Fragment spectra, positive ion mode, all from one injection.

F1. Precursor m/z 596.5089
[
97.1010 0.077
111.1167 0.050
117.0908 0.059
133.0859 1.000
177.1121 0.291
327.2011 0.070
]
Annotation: Tentatively CCCCCCCCCCCCCCCCCCOCCOCCOCCOCCOCCOCCOCCO or a related isomer (C32H66O8, [M+NH4]+). Likely class: Organooxygen compounds. Retention 765 s.
Possible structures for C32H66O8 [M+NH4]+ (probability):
CCCCCCCCCCCCCCCCCCOCCOCCOCCOCCOCCOCCOCCO: 0.68
something else: 0.32
Peak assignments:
97.1010: C7H13+
111.1167: C8H15+
117.0908: C6H13O2+
327.2011: C14H31O8+

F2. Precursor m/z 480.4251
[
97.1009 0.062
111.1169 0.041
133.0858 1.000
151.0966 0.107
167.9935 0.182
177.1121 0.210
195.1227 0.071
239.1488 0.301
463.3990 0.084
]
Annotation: Tentatively 2-[2-[2-[2-(2-hexadecoxyethoxy)ethoxy]ethoxy]ethoxy]ethanol, CCCCCCCCCCCCCCCCOCCOCCOCCOCCOCCO or a related isomer (C26H54O6, [M+NH4]+). Likely class: Organooxygen compounds. Retention 664 s.
Possible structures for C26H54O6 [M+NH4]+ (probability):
2-[2-[2-[2-(2-hexadecoxyethoxy)ethoxy]ethoxy]ethoxy]ethanol, CCCCCCCCCCCCCCCCOCCOCCOCCOCCOCCO: 0.52
something else: 0.48
Peak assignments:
97.1009: C7H13+
111.1169: C8H15+
151.0966: C6H15O4+
195.1227: C8H19O5+
239.1488: C10H23O6+
463.3990: C26H55O6+ loss of NH3

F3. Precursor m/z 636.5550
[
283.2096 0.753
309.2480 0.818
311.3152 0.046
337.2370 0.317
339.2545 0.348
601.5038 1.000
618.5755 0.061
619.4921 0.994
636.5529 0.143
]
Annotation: Ion formula probably C39H74NO5+. Retention 1346 s.

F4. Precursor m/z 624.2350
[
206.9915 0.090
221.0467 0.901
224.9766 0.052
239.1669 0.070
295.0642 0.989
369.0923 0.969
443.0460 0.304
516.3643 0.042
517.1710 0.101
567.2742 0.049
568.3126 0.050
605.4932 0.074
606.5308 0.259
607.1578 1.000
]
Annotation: Reads as siloxane background ion. This scan alone may not settle the call. Retention 1324 s.

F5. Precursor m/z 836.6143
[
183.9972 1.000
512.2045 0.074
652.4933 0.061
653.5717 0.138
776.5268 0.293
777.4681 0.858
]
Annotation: Ion formula probably C48H87NO8P+. This scan alone may not settle the call. Some main peaks are unassigned, so the spectrum may be mixed. Retention 1282 s.

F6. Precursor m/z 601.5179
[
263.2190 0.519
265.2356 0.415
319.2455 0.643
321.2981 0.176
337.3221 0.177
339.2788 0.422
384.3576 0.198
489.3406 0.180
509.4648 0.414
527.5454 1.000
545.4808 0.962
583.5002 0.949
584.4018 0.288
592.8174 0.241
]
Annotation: Ion formula probably C39H69O4+. This scan alone may not settle the call. Some main peaks are unassigned, so the spectrum may be mixed. Retention 1350 s.

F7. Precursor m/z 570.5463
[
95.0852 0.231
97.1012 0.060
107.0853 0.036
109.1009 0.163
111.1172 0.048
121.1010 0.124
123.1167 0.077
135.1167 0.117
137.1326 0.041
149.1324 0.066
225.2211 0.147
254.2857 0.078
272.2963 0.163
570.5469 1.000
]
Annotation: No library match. Formula: undetermined. Fragments with one fitting formula: 149.1324 C11H17+, 137.1326 C10H17+, 135.1167 C10H15+, 123.1167 C9H15+, 121.1010 C9H13+, 111.1172 C8H15+, 109.1009 C8H13+, 107.0853 C8H11+, 97.1012 C7H13+, 95.0852 C7H11+. Retention 1040 s.

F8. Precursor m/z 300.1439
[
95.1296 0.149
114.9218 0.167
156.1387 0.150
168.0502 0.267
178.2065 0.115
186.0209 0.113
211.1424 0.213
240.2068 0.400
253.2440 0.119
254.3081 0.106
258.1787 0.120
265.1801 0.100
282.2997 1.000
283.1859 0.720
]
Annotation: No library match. Formula: undetermined. Fragments with one fitting formula: 156.1387 C9H18NO+. Retention 778 s.

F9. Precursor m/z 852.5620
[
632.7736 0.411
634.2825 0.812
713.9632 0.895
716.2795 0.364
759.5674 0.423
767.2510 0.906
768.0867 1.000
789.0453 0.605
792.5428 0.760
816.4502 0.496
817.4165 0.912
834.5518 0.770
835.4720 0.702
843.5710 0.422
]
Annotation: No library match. Formula: undetermined. Losses from the precursor: H2O to 834.5518, C2H4O2 to 792.5428. Retention 851 s.

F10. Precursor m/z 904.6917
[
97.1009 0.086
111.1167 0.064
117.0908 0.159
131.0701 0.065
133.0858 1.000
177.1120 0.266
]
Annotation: Tentatively CCCCCCCCCCCCCCCCCCOCCOCCOCCOCCOCCOCCOCCOCCOCCOCCOCCOCCOCCOCCO or a related isomer (C46H94O15, [M+NH4]+). Retention 677 s.
Possible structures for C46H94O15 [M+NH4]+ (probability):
CCCCCCCCCCCCCCCCCCOCCOCCOCCOCCOCCOCCOCCOCCOCCOCCOCCOCCOCCOCCO: 0.60
something else: 0.40
Peak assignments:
97.1009: C7H13+
111.1167: C8H15+
117.0908: C6H13O2+
131.0701: C6H11O3+
133.0858: C6H13O3+
177.1120: C8H17O4+

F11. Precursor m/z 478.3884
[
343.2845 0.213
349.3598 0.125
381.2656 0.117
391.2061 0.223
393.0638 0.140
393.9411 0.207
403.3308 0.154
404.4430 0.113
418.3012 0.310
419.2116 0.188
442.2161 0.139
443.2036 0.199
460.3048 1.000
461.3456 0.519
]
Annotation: Ion formula probably C29H52NO4+. Some main peaks are unassigned, so the spectrum may be mixed. Retention 761 s.

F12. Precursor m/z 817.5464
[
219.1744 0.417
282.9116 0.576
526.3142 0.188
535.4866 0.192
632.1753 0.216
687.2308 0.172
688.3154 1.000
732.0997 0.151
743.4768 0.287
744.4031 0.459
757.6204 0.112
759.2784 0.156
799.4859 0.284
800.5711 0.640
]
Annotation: Ion formula probably C48H73N4O7+. Another ion of the same compound would help confirm this. Some main peaks are unassigned, so the spectrum may be mixed. Retention 806 s.

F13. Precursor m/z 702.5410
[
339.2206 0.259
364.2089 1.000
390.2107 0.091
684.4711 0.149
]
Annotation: Ion formula probably C39H77NO7P+. This scan alone may not settle the call. Retention 1303 s.

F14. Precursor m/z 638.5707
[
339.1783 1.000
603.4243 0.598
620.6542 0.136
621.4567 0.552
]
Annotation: Ion formula probably C39H76NO5+. This scan alone may not settle the call. Some main peaks are unassigned, so the spectrum may be mixed. Retention 1400 s.

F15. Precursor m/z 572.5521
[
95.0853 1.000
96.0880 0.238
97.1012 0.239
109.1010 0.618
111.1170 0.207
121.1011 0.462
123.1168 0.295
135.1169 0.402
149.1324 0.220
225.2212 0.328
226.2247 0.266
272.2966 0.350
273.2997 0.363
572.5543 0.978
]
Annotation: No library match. Formula: undetermined. Fragments with one fitting formula: 149.1324 C11H17+, 135.1169 C10H15+, 123.1168 C9H15+, 121.1011 C9H13+, 111.1170 C8H15+, 109.1010 C8H13+, 97.1012 C7H13+, 95.0853 C7H11+. Retention 931 s.

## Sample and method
Sample origin: Homo sapiens
Acquired on: LTQ Velos ETD
This injection: clinical group: undiagnosed disease patient or family member; material: cerebrospinal fluid; method: lipidomics LC-MS/MS positive mode
Title: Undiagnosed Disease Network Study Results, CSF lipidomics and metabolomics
